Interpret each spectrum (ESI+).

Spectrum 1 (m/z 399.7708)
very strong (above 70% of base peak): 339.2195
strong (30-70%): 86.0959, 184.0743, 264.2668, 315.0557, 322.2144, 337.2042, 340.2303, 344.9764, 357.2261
Fragments with one fitting formula: 86.0959 C5H12N+. tR 551 s.

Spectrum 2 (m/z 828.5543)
very strong (above 70% of base peak): 184.0735 [C5H15NO4P+]
medium (10-30%): 146.9822, 828.5513 [precursor]
weak (below 10%): 86.0959 [C5H12N+], 124.9973, 185.0762, 478.3203, 645.4684, 646.5015 [C46H64NO+], 649.5187
Likely the lipid PC 40:9 (C48H78NO8P, [M+H]+). Estimated probability 0.73. tR 574 s.

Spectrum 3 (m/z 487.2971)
very strong (above 70% of base peak): 375.1710 [C21H28O4P+], 431.2369 [C25H36O4P+ (loss of C4H8)], 485.1170
strong (30-70%): 263.0437, 319.1112 [C17H20O4P+], 376.1762, 487.2986 [precursor]
medium (10-30%): 264.0521, 432.2411
weak (below 10%): 353.2803
Tentatively CC(C)(C)c1cc2c(c(C(C)(C)C)c1)OP(=O)(O)Oc1c(cc(C(C)(C)C)cc1C(C)(C)C)C2 (C29H43O4P, [M+H]+). Estimated probability 0.54. tR 553 s.
Chance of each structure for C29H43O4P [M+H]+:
  CC(C)(C)c1cc2c(c(C(C)(C)C)c1)OP(=O)(O)Oc1c(cc(C(C)(C)C)cc1C(C)(C)C)C2 0.54
  something else 0.46

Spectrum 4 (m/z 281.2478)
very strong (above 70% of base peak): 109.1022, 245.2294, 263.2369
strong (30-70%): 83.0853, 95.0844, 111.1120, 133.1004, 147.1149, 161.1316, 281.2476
The ion is C18H33O2+. tR 577 s.

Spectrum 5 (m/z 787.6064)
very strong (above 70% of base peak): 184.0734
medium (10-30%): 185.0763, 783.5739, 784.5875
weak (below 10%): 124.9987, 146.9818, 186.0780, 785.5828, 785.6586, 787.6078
The ion is C44H85NO8P+. What was isolated is the M+1 isotope of that ion. Estimated probability 0.93. tR 575 s.

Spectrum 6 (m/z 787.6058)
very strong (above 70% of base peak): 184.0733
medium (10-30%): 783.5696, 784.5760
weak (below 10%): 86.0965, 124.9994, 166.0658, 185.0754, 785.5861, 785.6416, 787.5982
The ion is C44H85NO8P+. What was isolated is the M+1 isotope of that ion. Estimated probability 0.95. tR 576 s.

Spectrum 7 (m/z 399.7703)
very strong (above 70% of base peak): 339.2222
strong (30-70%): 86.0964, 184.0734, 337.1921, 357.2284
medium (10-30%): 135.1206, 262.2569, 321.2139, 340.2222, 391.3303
Fragments with one fitting formula: 86.0964 C5H12N+. tR 571 s.

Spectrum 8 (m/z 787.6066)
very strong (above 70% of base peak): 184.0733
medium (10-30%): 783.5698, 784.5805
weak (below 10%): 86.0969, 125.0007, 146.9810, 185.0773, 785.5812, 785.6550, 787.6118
Ion formula probably C44H85NO8P+. Class: Glycerophospholipids. What was isolated is the M+1 isotope of that ion. Estimated probability 0.89. tR 578 s.

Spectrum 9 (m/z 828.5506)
very strong (above 70% of base peak): 184.0741 [C5H15NO4P+]
medium (10-30%): 124.9979, 146.9809, 828.5520 [precursor]
weak (below 10%): 86.0985, 185.0755, 513.2376, 599.4982, 627.5443, 645.4813
Likely the lipid PC 40:8;O (C48H80NO9P, [M+H-H2O]+). Estimated probability 0.75. tR 573 s.

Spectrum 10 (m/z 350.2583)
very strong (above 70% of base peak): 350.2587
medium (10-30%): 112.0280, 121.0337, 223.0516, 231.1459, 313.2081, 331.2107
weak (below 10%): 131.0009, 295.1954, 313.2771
No confident match or formula. tR 555 s.

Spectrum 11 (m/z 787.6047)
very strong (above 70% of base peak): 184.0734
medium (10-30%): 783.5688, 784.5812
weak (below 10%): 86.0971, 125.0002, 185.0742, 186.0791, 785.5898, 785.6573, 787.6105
The ion is C44H85NO8P+. Class: Glycerophospholipids. What was isolated is the M+1 isotope of that ion. Estimated probability 0.97. tR 572 s.

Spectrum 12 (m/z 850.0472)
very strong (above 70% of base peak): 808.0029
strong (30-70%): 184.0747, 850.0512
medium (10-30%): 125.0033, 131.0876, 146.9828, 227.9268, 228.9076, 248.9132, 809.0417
Mass differences fit C3H6 to 808.0029. tR 570 s.

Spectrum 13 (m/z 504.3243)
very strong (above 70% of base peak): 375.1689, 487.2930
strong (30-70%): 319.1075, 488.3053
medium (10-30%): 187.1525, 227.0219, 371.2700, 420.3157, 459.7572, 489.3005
Ion formula probably C31H42N3O3+. A better scan would help confirm this. tR 548 s.

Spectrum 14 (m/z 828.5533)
very strong (above 70% of base peak): 184.0734 [C5H15NO4P+]
medium (10-30%): 125.0007 [C2H6O4P+], 146.9811, 828.5601 [precursor]
weak (below 10%): 86.0964 [C5H12N+], 185.0755, 645.4843 [C36H70O7P+], 649.5117, 650.5978, 825.5012
Ion formula probably C48H79NO8P+. Estimated probability 0.50. tR 572 s.

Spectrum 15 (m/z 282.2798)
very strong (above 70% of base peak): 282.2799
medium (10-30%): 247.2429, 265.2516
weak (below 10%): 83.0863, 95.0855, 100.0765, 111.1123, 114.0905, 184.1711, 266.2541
The ion is C18H36NO+. tR 568 s.

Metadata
Acquired on: maXis 4G
Run type: blank
Dataset: Nobel twin study blood plasma
MassIVE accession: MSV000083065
